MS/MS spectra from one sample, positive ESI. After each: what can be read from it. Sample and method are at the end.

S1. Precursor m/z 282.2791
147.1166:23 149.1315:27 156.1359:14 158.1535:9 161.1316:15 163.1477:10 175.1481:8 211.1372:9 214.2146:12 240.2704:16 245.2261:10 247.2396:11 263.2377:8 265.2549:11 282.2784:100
Ion formula probably C18H36NO+. The call may need more than this one scan. Eluted at 4.3 min.

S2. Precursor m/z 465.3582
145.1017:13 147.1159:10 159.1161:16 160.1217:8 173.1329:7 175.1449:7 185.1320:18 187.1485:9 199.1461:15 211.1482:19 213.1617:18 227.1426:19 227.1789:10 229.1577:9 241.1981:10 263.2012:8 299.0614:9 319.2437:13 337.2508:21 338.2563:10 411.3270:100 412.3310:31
Ion C28H49O5+, likely [M+H]+ of C28H48O5; structure open. Class: Steroids and steroid derivatives. Confidence 0.85. Eluted at 3.0 min.
Candidates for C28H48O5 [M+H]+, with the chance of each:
CCCCOC(=O)CCC(C)C1CCC2C3C(O)CC4CC(O)CCC4(C)C3CC(O)C12C, p=19%
CC(C)COC(=O)CCC(C)C1CCC2C3C(O)CC4CC(O)CCC4(C)C3CC(O)C12C, p=15%
CC(CCC(=O)OC(C)(C)C)C1CCC2C3C(O)CC4CC(O)CCC4(C)C3CC(O)C12C, p=6%
other, p=60%
Peak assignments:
145.1017 C11H13+
147.1159 C11H15+
159.1161 C12H15+
173.1329 C13H17+
185.1320 C14H17+
187.1485 C14H19+
211.1482 C16H19+
227.1426 C16H19O+
227.1789 C17H23+
229.1577 C16H21O+
263.2012 C17H27O2+
411.3270 C28H43O2+ (loss of 3 H2O)

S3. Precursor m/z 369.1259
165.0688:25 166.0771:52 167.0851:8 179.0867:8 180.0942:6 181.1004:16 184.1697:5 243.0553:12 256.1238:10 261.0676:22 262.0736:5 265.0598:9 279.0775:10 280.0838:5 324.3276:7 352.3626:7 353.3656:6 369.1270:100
Ion C21H22O4P+, likely [M+H]+ of C21H21O4P; structure open. Class: Organic phosphoric acids and derivatives. This scan alone may not settle the call. Confidence 0.83. Eluted at 3.5 min.
Candidates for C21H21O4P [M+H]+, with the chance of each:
Tri-o-tolyl phosphate, Cc1ccccc1OP(=O)(Oc1ccccc1C)Oc1ccccc1C, p=27%
Tris(4-methylphenyl) phosphate, Cc1ccc(OP(=O)(Oc2ccc(C)cc2)Oc2ccc(C)cc2)cc1, p=18%
Tri-m-Tolyl Phosphate, Cc1cccc(OP(=O)(Oc2cccc(C)c2)Oc2cccc(C)c2)c1, p=17%
other, p=38%
Peak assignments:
165.0688 C13H9+
166.0771 C13H10+•
167.0851 C13H11+
180.0942 C14H12+•
181.1004 C14H13+
256.1238 C20H16+•
261.0676 C14H14O3P+
279.0775 C14H16O4P+ (loss of C7H6)
369.1270 C21H22O4P+ precursor

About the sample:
Acquired on: maXis
Study design: Synthetic mixtures of acyl esters were made by esterification with fatty acids of different chain lengths and analysed by LC-MS/MS to create reference MS/MS spectra. These spectra support reverse metabolomics searches of public data. No biological comparison is designed.
This injection: method: LC-MS/MS, maXis Q-ToF, positive mode; run type: standard; material: synthetic acyl ester mixture with fatty acid C18:0
Project: Synthetic mixtures of acyl esters
MassIVE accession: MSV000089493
